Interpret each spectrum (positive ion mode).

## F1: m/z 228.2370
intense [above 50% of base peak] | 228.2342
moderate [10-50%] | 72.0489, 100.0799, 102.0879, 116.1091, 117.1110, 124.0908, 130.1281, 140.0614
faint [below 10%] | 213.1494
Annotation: Unknown. RT = 6.9 min

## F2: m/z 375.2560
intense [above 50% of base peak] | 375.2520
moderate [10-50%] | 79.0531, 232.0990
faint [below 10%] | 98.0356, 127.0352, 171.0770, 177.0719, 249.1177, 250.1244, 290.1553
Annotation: Fragments with one fitting formula: 171.0770 C7H11N2O3+, 98.0356 C3H4N3O+. RT = 6.9 min

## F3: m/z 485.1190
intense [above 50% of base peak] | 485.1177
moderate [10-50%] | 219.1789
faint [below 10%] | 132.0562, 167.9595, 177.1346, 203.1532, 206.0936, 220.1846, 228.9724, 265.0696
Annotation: Fragments with one fitting formula: 132.0562 C7H6N3+. RT = 8.7 min

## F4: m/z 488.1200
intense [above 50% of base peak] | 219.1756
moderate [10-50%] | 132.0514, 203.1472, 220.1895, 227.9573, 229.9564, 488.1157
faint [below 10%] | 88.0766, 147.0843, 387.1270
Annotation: Fragments with one fitting formula: 88.0766 C4H10NO+. Candidate ion formulas, none certain: C19H26N3O8S2+ (score 0.09, explains 77%). RT = 8.7 min

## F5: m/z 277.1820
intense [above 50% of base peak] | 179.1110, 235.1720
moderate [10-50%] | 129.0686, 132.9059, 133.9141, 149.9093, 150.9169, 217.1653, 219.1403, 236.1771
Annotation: Likely formula C17H24O3 ([M+H]+, ion C17H25O3+). Much of the strong signal is not assigned to this ion. RT = 6.1 min

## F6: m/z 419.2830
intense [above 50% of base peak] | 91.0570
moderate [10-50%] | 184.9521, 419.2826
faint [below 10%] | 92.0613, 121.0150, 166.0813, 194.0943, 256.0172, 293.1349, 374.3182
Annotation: Best ion formula, uncertain: C25H39O5+. A better scan would help confirm this. Much of the strong signal is not assigned to this ion. RT = 6.9 min

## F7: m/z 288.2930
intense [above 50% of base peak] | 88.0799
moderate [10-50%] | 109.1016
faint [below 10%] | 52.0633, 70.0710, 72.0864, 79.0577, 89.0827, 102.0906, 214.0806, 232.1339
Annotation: Best ion formula, uncertain: C17H38NO2+. Much of the strong signal is not assigned to this ion. RT = 8.5 min

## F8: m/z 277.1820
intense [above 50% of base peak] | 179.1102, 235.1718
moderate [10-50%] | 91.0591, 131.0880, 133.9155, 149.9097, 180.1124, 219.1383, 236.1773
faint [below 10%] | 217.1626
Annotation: Likely formula C17H24O3 ([M+H]+, ion C17H25O3+). Much of the strong signal is not assigned to this ion. RT = 6.1 min

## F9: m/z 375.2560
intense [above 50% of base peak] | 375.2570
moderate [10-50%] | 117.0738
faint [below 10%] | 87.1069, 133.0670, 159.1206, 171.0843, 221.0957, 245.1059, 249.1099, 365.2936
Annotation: Best ion formula, uncertain: C23H35O4+. A better scan would help confirm this. RT = 7.0 min

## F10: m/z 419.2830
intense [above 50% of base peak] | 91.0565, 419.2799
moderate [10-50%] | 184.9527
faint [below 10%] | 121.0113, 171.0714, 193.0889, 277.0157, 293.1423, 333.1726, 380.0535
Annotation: Best ion formula, uncertain: C25H39O5+. A better scan would help confirm this. Much of the strong signal is not assigned to this ion. RT = 6.9 min

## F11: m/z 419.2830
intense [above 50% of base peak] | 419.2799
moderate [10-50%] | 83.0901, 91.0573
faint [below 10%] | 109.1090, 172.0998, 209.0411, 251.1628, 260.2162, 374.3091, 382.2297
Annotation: Best ion formula, uncertain: C25H39O5+. A better scan would help confirm this. RT = 7.1 min

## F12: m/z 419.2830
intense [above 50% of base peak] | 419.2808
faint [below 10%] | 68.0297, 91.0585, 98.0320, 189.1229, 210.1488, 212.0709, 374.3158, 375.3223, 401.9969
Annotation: Best ion formula, uncertain: C25H39O5+. A better scan would help confirm this. RT = 7.1 min

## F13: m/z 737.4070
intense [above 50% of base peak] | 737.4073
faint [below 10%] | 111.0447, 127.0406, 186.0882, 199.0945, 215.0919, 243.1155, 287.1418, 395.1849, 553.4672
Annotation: Fragments with one fitting formula: 127.0406 C6H7O3+, 111.0447 C6H7O2+. RT = 8.1 min

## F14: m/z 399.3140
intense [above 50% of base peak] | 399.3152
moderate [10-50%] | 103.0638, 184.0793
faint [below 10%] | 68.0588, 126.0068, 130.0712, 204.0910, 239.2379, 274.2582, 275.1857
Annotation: No confident match or formula. RT = 8.4 min

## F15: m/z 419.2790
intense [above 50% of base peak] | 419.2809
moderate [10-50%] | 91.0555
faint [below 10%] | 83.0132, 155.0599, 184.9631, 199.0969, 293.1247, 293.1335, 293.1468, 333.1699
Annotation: Fragments with one fitting formula: 91.0555 C7H7+, 83.0132 C4H3O2+. RT = 6.9 min

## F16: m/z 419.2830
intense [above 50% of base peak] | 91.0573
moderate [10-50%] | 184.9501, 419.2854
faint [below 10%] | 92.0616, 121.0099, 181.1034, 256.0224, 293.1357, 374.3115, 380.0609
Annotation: Best ion formula, uncertain: C25H39O5+. A better scan would help confirm this. Much of the strong signal is not assigned to this ion. RT = 6.9 min

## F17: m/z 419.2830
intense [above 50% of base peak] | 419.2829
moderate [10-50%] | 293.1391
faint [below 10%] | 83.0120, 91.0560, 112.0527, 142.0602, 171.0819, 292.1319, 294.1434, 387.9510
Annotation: Best ion formula, uncertain: C25H39O5+. RT = 7.0 min

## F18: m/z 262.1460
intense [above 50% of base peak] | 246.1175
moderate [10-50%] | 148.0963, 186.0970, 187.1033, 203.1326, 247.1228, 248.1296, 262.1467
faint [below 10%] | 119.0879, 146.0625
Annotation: Best ion formula, uncertain: C15H20NO3+. A better scan would help confirm this. Much of the strong signal is not assigned to this ion. RT = 6.1 min

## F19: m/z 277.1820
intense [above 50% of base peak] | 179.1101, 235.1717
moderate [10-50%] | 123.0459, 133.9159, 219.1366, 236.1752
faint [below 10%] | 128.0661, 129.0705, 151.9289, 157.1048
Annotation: Likely formula C17H24O3 ([M+H]+, ion C17H25O3+). Much of the strong signal is not assigned to this ion. RT = 6.1 min

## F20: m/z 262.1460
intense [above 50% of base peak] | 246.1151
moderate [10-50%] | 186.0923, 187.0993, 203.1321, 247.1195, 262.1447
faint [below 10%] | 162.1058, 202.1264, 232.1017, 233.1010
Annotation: Best ion formula, uncertain: C15H20NO3+. A better scan would help confirm this. (p = 0.87). RT = 6.1 min.
Peak formulas, by exact mass: m/z 262.1447 C15H20NO3+ precursor; m/z 246.1151 C14H16NO3+ loss of CH4; m/z 203.1321 C13H17NO+•; m/z 186.0923 C12H12NO+ loss of C3H8O2

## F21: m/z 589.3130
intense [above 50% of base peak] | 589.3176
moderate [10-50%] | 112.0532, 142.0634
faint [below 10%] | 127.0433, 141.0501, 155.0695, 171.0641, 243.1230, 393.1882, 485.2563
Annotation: Unknown. RT = 6.0 min

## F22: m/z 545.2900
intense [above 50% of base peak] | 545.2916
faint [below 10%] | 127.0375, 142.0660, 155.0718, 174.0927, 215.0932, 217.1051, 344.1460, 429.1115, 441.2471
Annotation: Fragments with one fitting formula: 155.0718 C8H11O3+, 142.0660 C10H8N+. RT = 6.2 min

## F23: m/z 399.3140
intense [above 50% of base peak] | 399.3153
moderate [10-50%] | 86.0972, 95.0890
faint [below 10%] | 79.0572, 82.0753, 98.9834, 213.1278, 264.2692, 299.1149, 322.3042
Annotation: Fragments with one fitting formula: 86.0972 C5H12N+. RT = 8.5 min

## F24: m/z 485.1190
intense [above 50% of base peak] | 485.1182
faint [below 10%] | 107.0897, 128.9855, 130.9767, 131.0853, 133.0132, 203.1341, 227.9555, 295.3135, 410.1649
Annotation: Unassigned. RT = 8.7 min

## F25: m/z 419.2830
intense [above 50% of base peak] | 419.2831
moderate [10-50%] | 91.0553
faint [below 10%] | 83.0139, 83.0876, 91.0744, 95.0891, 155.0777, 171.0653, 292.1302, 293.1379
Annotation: Best ion formula, uncertain: C25H39O5+. RT = 7.0 min

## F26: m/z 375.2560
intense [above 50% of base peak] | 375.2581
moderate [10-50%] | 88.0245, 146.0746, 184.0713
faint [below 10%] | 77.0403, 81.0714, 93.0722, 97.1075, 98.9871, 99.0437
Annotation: No annotation. RT = 7.1 min

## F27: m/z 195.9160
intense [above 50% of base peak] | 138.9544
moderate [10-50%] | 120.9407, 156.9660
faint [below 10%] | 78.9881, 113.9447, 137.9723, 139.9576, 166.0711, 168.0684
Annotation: Likely inorganic or metal-containing ion. (p = 0.80). RT = 6.5 min

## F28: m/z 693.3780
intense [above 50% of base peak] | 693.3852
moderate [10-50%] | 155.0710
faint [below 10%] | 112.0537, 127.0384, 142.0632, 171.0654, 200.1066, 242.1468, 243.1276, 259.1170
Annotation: Unknown. RT = 8.3 min

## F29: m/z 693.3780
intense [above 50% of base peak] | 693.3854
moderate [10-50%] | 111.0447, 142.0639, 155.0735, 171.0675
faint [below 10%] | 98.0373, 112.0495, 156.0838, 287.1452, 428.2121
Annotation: Fragments with one fitting formula: 111.0447 C6H7O2+. RT = 8.2 min

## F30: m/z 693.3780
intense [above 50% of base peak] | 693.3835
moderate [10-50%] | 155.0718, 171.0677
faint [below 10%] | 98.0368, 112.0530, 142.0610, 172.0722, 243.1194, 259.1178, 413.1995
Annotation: Fragments with one fitting formula: 171.0677 C9H7N4+, 155.0718 C8H11O3+. RT = 8.3 min

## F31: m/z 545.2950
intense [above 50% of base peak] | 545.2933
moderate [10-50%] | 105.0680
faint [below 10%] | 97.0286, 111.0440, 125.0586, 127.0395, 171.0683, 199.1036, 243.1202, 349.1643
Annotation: No annotation. RT = 6.2 min

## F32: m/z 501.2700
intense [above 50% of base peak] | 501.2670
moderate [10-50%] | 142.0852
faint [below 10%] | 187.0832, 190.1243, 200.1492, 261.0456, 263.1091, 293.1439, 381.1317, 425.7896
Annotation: Unknown. RT = 6.2 min

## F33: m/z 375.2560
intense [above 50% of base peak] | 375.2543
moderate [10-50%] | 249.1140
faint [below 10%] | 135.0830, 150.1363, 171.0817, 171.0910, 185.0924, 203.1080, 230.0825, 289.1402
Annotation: Best ion formula, uncertain: C23H35O4+. RT = 7.0 min

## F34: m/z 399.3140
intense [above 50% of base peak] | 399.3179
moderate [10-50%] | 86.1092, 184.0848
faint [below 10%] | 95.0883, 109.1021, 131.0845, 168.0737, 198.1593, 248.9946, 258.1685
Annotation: Fragments with one fitting formula: 109.1021 C8H13+. RT = 8.4 min

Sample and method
Acquired on: Xevo G2 Q-Tof
Study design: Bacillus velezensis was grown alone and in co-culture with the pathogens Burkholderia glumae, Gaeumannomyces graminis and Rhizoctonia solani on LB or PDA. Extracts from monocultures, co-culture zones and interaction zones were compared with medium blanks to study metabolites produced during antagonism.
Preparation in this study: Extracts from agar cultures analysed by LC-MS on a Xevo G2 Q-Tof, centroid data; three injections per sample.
Run type: medium control
Medium: PDA
Data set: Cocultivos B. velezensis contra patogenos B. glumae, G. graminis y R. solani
